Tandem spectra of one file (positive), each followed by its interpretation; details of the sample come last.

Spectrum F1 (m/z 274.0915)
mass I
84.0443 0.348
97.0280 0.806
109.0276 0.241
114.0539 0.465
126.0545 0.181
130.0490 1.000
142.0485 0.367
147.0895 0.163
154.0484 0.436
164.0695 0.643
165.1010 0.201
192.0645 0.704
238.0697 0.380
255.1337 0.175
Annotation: Ion C11H16NO7+, likely [M+H]+ of C11H15NO7; structure open. Likely class: Carboxylic acids and derivatives. tR 0.3 min.
Ranked candidates for C11H17NO8 [M+H-H2O]+: O=C(O)C1CCC(=O)N1CC1(O)OCC(O)C(O)C1O (0.08) | N-Fructosyl pyroglutamate, O=C(O)C1CCC(=O)N1CC1(O)OC(CO)C(O)C1O (0.07) | other (0.85)
Assigned peaks: 84.0443 = C4H6NO+ (loss of C7H10O6) | 97.0280 = C5H5O2+ (loss of C6H11NO5) | 109.0276 = C6H5O2+ (loss of C5H11NO5) | 114.0539 = C5H8NO2+ (loss of C6H8O5) | 126.0545 = C6H8NO2+ (loss of C5H8O5) | 130.0490 = C5H8NO3+ (loss of C6H8O4) | 142.0485 = C6H8NO3+ (loss of C5H8O4) | 154.0484 = C7H8NO3+ (loss of C4H8O4) | 164.0695 = C9H10NO2+ (loss of C2H6O5) | 192.0645 = C10H10NO3+ (loss of CH6O4) | 238.0697 = C11H12NO5+ (loss of 2 H2O)

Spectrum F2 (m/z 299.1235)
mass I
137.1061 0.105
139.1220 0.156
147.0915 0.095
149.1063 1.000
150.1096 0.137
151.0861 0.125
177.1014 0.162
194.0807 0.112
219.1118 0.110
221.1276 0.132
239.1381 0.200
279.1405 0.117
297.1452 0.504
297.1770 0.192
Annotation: Ion formula probably C13H19N2O6+. This scan alone may not settle the call. tR 0.4 min.
Assigned peaks: 137.1061 = C8H13N2+ (loss of C5H6O6) | 139.1220 = C8H15N2+ (loss of C5H4O6) | 147.0915 = C9H11N2+ (loss of C4H8O6) | 149.1063 = C9H13N2+ (loss of C4H6O6) | 151.0861 = C8H11N2O+ (loss of C5H8O5) | 177.1014 = C10H13N2O+ (loss of C3H6O5) | 194.0807 = C10H12NO3+ (loss of C3H7NO3) | 219.1118 = C12H15N2O2+ (loss of CH4O4) | 221.1276 = C12H17N2O2+ (loss of CH2O4)

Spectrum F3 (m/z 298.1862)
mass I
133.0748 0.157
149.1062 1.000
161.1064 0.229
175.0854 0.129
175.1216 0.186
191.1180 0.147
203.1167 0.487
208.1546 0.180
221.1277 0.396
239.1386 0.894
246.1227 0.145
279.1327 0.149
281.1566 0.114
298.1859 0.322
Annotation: Ion formula probably C13H24N5O3+. tR 0.5 min.
Assigned peaks: 133.0748 = C8H9N2+ (loss of C5H15N3O3) | 149.1062 = C9H13N2+ (loss of C4H11N3O3) | 161.1064 = C10H13N2+ (loss of C3H11N3O3) | 175.0854 = C10H11N2O+ (loss of C3H13N3O2) | 175.1216 = C11H15N2+ (loss of C2H9N3O3) | 191.1180 = C11H15N2O+ (loss of C2H9N3O2) | 203.1167 = C12H15N2O+ (loss of CH9N3O2) | 208.1546 = C10H18N5+ (loss of C3H6O3) | 221.1277 = C12H17N2O2+ (loss of CH7N3O) | 239.1386 = C12H19N2O3+ (loss of CH5N3) | 281.1566 = C13H21N4O3+ (loss of NH3) | 298.1859 = C13H24N5O3+ precursor

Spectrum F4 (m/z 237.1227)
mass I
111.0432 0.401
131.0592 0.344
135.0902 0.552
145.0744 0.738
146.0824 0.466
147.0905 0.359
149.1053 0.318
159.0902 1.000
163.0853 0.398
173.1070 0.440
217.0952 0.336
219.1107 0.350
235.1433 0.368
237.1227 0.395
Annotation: Ion C12H17N2O3+, likely [M+H]+ of C12H16N2O3; structure open. tR 0.5 min.
Assigned peaks: 111.0432 = C6H7O2+ (loss of C6H10N2O) | 131.0592 = C8H7N2+ (loss of C4H10O3) | 135.0902 = C8H11N2+ (loss of C4H6O3) | 145.0744 = C9H9N2+ (loss of C3H8O3) | 147.0905 = C9H11N2+ (loss of C3H6O3) | 149.1053 = C9H13N2+ (loss of C3H4O3) | 159.0902 = C10H11N2+ (loss of C2H6O3) | 163.0853 = C9H11N2O+ (loss of C3H6O2) | 173.1070 = C11H13N2+ (loss of CH2O2 + H2O) | 219.1107 = C12H15N2O2+ (loss of H2O) | 237.1227 = C12H17N2O3+ precursor

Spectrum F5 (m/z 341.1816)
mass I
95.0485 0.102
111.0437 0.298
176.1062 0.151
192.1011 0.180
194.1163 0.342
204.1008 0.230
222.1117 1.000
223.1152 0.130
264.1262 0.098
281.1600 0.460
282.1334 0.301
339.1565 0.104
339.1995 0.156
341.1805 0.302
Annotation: Neutral losses: C2H4O2 to 281.1600. Formula candidates: C15H25N4O5+ (87% of fragment height). tR 0.6 min.

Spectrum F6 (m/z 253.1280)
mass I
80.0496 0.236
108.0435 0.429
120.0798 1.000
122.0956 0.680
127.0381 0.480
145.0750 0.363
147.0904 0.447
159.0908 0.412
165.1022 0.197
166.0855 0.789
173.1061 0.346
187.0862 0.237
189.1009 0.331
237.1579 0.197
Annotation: Ion formula probably C11H17N4O3+. This scan alone may not settle the call. tR 0.7 min.
Assigned peaks: 80.0496 = C5H6N+ (loss of C6H11N3O3) | 108.0435 = C6H6NO+ (loss of C5H11N3O2) | 120.0798 = C8H10N+ (loss of C3H7N3O3) | 122.0956 = C8H12N+ (loss of C3H5N3O3) | 127.0381 = C6H7O3+ (loss of C5H10N4) | 145.0750 = C9H9N2+ (loss of C2H8N2O3) | 147.0904 = C9H11N2+ (loss of C2H6N2O3) | 159.0908 = C10H11N2+ (loss of CH6N2O3) | 165.1022 = C9H13N2O+ (loss of C2H4N2O2) | 166.0855 = C9H12NO2+ (loss of C2H5N3O)

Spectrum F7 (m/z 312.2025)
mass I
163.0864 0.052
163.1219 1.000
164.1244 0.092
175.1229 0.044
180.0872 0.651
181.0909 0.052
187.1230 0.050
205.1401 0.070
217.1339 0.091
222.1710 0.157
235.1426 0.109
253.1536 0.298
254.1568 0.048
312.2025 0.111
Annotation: Not annotated. tR 0.7 min.

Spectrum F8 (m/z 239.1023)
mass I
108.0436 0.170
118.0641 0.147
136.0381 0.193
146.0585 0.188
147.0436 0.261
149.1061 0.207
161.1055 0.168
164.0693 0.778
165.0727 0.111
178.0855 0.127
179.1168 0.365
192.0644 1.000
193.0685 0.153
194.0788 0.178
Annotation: Ion C11H15N2O4+, likely [M+H]+ of C11H14N2O4; structure open. tR 0.7 min.
Assigned peaks: 108.0436 = C6H6NO+ (loss of C5H9NO3) | 118.0641 = C8H8N+ (loss of C3H7NO4) | 136.0381 = C7H6NO2+ (loss of C4H9NO2) | 146.0585 = C9H8NO+ (loss of C2H7NO3) | 147.0436 = C9H7O2+ (loss of C2H8N2O2) | 149.1061 = C9H13N2+ (loss of C2H2O4) | 161.1055 = C10H13N2+ (loss of CH2O4) | 164.0693 = C9H10NO2+ (loss of C2H5NO2) | 178.0855 = C10H12NO2+ (loss of CH3NO2) | 192.0644 = C10H10NO3+ (loss of CH5NO) | 194.0788 = C10H12NO3+ (loss of CH3NO)

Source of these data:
Organism: Solanum tuberosum
Instrument: maXis
Study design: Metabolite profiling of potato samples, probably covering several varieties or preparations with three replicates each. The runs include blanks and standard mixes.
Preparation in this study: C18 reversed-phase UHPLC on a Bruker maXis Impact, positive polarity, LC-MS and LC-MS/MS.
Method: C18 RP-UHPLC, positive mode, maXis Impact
Data set: Food potato 2018
